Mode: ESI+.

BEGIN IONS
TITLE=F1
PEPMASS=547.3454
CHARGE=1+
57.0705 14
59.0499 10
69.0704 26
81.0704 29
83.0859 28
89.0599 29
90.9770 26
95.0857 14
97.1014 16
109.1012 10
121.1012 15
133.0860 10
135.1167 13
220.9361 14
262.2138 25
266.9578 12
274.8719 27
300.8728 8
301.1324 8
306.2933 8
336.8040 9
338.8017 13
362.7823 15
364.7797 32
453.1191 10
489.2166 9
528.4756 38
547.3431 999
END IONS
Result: By mass alone: 135.1167 C10H15+, 133.0860 C6H13O3+, 121.1012 C9H13+, 109.1012 C8H13+, 97.1014 C7H13+, 95.0857 C7H11+, 89.0599 C4H9O2+, 83.0859 C6H11+, 81.0704 C6H9+, 69.0704 C5H9+, 57.0705 C4H9+. Formula: undetermined. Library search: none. Retention 46.0 min.

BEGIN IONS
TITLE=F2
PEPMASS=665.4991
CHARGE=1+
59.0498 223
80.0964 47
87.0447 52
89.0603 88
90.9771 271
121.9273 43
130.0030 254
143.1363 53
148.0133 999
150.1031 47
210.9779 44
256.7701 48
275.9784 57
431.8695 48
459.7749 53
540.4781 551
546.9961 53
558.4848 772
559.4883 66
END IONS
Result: Likely formula C36H71N2O5P ([M+Na]+, ion C36H71N2NaO5P+). Another ion of the same compound would help confirm this. Retention 46.0 min.
Annotated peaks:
  540.4781: C34H63NNaO2+
  148.0133: C2H8NNaO3P+
  87.0447: C4H7O2+
  59.0498: C3H7O+

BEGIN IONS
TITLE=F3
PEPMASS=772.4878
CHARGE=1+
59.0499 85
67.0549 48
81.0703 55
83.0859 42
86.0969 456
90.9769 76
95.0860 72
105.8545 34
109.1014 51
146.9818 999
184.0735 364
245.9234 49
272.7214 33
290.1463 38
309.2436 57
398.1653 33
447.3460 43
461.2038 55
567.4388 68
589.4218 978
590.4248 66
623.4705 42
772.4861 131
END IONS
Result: Likely formula C42H72NO8P ([M+Na]+, ion C42H72NNaO8P+). Likely class: Glycerophospholipids. Retention 46.1 min.
Annotated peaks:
  772.4861: precursor
  623.4705: C40H63O5+
  589.4218: C30H63NaO7P+
  447.3460: C26H48NaO4+
  309.2436: C19H33O3+
  146.9818: C2H5NaO4P+
  109.1014: C8H13+
  95.0860: C7H11+
  86.0969: C5H12N+
  83.0859: C6H11+
  81.0703: C6H9+
  67.0549: C5H7+
  59.0499: C3H7O+

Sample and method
Source: Bathymodiolus childressi
Mass spectrometer: Q Exactive
Preparation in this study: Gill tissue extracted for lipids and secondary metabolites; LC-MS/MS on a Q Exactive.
Material: gill tissue
Title: Bathymodiolus comp
Accession: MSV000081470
